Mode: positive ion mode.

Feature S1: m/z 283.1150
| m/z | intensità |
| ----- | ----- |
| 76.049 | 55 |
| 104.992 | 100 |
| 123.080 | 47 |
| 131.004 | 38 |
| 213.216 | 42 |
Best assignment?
The ion is C12H20NaO6+. Another ion of the same compound would help confirm this. Some main peaks are unassigned, so the spectrum may be mixed. The spectrum may be mixed. tR 1690 s. Collision energy 30.

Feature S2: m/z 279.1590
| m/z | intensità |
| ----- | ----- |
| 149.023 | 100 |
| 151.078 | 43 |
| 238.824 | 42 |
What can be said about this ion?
Ion formula probably C16H23O4+. Likely class: Benzene and substituted derivatives. The spectrum may be mixed. tR 1635 s. Collision energy 30.
Peaks:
  m/z 149.023 C8H5O3+
Possible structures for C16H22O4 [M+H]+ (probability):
  Octyl hydrogen phthalate, CCCCCCCCOC(=O)c1ccccc1C(=O)O (0.09)
  Dibutyl phthalate, CCCCOC(=O)c1ccccc1C(=O)OCCCC (0.04)
  Diisobutyl phthalate, CC(C)COC(=O)c1ccccc1C(=O)OCC(C)C (0.04)
  other (0.83)

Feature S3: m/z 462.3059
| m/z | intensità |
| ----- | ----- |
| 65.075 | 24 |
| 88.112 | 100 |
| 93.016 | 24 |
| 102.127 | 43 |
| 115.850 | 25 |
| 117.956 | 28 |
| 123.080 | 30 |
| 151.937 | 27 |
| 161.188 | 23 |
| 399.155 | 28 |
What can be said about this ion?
Small ions: 123.080 C8H11O+, 102.127 C6H16N+, 88.112 C5H14N+. Candidate ion formulas, none certain: C23H44NO8+ 0.23. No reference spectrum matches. The spectrum may be mixed. tR 1629 s. Collision energy 30.

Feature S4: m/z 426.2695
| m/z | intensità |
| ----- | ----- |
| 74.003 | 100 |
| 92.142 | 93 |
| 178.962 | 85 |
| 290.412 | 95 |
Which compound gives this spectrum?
Ion formula probably C19H40NO9+. Another ion of the same compound would help confirm this. Some main peaks are unassigned, so the spectrum may be mixed. The spectrum may be mixed. tR 1706 s. Collision energy 30.

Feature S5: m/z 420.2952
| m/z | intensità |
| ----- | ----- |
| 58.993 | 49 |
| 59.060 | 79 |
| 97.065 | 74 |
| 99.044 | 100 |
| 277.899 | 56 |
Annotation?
Ion formula probably C21H42NO7+. Another ion of the same compound would help confirm this. Some main peaks are unassigned, so the spectrum may be mixed. The spectrum may be mixed. tR 1664 s. Collision energy 30.

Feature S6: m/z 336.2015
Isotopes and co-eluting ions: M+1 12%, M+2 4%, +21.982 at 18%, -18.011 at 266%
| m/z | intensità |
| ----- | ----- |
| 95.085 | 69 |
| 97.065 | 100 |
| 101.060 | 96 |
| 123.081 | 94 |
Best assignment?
Ion formula probably C15H30NO7+. tR 1720 s. Collision energy 30.
Peaks:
  m/z 123.081 C8H11O+
  m/z 101.060 C5H9O2+
  m/z 97.065 C6H9O+
  m/z 95.085 C7H11+

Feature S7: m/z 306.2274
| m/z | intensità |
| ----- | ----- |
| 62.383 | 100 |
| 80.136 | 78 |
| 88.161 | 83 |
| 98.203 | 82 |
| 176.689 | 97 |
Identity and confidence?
Ion formula probably C15H32NO5+. Another ion of the same compound would help confirm this. Some main peaks are unassigned, so the spectrum may be mixed. The spectrum may be mixed. tR 1626 s. Collision energy 30.

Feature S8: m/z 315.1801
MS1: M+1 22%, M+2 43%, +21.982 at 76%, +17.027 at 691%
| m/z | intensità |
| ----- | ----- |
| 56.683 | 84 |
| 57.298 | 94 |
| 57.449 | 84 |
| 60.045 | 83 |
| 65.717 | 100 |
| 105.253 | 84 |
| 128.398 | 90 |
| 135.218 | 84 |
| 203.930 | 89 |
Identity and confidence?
Ion formula probably C16H27O6+. Another ion of the same compound would help confirm this. Some main peaks are unassigned, so the spectrum may be mixed. tR 1615 s. Collision energy 30.

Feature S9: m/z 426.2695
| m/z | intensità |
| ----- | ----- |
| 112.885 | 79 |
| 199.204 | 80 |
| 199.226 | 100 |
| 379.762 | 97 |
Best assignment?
Ion formula probably C19H40NO9+. Another ion of the same compound would help confirm this. Some main peaks are unassigned, so the spectrum may be mixed. The spectrum may be mixed. tR 1621 s. Collision energy 30.

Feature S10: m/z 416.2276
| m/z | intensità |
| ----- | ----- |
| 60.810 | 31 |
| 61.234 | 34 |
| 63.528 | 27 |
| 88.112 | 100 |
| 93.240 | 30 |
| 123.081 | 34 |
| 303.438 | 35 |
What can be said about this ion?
Ion formula probably C20H34NO8+. Some main peaks are unassigned, so the spectrum may be mixed. The spectrum may be mixed. tR 1714 s. Collision energy 30.

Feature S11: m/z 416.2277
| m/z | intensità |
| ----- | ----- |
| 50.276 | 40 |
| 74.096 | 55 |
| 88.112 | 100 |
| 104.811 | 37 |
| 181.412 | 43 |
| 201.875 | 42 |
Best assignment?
Ion formula probably C20H34NO8+. Another ion of the same compound would help confirm this. Some main peaks are unassigned, so the spectrum may be mixed. The spectrum may be mixed. tR 1661 s. Collision energy 30.

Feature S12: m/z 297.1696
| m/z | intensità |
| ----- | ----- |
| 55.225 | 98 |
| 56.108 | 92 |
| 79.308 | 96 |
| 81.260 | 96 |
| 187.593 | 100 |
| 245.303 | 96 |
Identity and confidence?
Ion formula probably C16H25O5+. Another ion of the same compound would help confirm this. Some main peaks are unassigned, so the spectrum may be mixed. The spectrum may be mixed. tR 1614 s. Collision energy 30.

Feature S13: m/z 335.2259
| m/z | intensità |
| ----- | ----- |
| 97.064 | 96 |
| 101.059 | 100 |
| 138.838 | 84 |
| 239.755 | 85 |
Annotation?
The ion is C16H32NO6+. What was isolated is the M+1 isotope of that ion. The spectrum may be mixed. tR 1654 s. Collision energy 30.

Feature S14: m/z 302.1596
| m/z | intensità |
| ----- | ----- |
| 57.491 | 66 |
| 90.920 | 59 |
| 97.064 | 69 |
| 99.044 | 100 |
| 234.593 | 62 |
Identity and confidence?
Ion formula probably C14H24NO6+. Some main peaks are unassigned, so the spectrum may be mixed. The spectrum may be mixed. tR 1655 s. Collision energy 30.

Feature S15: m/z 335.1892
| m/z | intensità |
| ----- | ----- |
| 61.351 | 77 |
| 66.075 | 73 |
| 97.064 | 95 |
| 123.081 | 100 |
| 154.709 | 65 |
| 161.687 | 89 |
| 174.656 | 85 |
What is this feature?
The ion is C15H28NO7+. What was isolated is the M+1 isotope of that ion. The spectrum may be mixed. tR 1725 s. Collision energy 30.

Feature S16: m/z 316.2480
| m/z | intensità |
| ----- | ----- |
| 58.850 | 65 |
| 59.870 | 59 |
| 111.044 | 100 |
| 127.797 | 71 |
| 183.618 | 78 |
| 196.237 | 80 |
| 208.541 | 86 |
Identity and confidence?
Ion formula probably C17H34NO4+. A better scan would help confirm this. Some main peaks are unassigned, so the spectrum may be mixed. The spectrum may be mixed. tR 1716 s. Collision energy 30.

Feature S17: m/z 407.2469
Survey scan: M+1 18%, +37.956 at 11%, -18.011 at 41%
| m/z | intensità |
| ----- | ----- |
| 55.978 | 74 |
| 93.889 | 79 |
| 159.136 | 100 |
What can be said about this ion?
Ion formula probably C19H36NO8+. What was isolated is the M+1 isotope of that ion. tR 1621 s. Collision energy 30.

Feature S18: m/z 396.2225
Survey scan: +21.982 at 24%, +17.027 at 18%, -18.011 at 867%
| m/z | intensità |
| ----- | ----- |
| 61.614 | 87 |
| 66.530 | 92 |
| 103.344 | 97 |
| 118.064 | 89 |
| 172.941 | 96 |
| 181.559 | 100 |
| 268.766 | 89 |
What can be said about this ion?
Ion formula probably C17H34NO9+. Another ion of the same compound would help confirm this. Some main peaks are unassigned, so the spectrum may be mixed. tR 1704 s. Collision energy 30.

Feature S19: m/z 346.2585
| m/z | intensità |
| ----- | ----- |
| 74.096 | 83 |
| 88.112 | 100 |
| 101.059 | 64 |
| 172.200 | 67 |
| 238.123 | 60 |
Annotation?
Ion formula probably C18H36NO5+. The spectrum may be mixed. tR 1694 s. Collision energy 30.
Peaks:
  m/z 101.059 C5H9O2+
  m/z 88.112 C5H14N+
  m/z 74.096 C4H12N+

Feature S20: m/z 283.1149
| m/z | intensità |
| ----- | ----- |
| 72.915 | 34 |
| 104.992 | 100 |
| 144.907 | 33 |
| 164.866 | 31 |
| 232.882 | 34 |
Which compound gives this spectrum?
Ion formula probably C12H20NaO6+. Another ion of the same compound would help confirm this. Some main peaks are unassigned, so the spectrum may be mixed. The spectrum may be mixed. tR 1618 s. Collision energy 30.

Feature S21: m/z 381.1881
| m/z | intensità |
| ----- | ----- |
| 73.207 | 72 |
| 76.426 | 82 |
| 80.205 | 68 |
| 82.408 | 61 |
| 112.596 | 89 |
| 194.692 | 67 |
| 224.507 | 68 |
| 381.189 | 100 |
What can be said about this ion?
Ion formula probably C18H30NaO7+. Another ion of the same compound would help confirm this. Some main peaks are unassigned, so the spectrum may be mixed. The spectrum may be mixed. tR 1728 s. Collision energy 30.

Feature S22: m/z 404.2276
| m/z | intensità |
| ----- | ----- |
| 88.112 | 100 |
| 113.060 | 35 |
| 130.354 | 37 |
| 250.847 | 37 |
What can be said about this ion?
Ion formula probably C19H34NO8+. Another ion of the same compound would help confirm this. The spectrum may be mixed. tR 1624 s. Collision energy 30.
Peaks:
  m/z 113.060 C6H9O2+
  m/z 88.112 C5H14N+

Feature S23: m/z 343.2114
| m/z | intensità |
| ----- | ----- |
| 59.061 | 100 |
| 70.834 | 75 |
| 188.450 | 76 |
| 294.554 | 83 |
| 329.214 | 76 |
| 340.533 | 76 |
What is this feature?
Ion formula probably C18H31O6+. Another ion of the same compound would help confirm this. Some main peaks are unassigned, so the spectrum may be mixed. The spectrum may be mixed. tR 1622 s. Collision energy 30.

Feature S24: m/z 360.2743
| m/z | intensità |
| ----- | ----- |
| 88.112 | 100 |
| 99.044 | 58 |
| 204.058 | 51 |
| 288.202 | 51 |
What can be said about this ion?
Ion formula probably C19H38NO5+. The spectrum may be mixed. tR 1701 s. Collision energy 30.
Peaks:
  m/z 99.044 C5H7O2+
  m/z 88.112 C5H14N+

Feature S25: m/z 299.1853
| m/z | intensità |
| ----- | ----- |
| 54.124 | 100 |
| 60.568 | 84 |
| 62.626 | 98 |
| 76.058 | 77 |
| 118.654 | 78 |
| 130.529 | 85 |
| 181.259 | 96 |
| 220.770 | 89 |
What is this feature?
Ion formula probably C16H27O5+. Another ion of the same compound would help confirm this. Some main peaks are unassigned, so the spectrum may be mixed. The spectrum may be mixed. tR 1647 s. Collision energy 30.

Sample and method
Source: Caenorhabditis elegans
Acquired on: Thermo Orbitrap ID-X Tribrid
This injection: time: day 1 adult; genotype: wild type; medium: NGM plates with OP50, 51 mM NaCl; method: positive mode lipidomics, C18; material: whole worms (day 1 adults); sample source: C.Elegans tissue
Dataset: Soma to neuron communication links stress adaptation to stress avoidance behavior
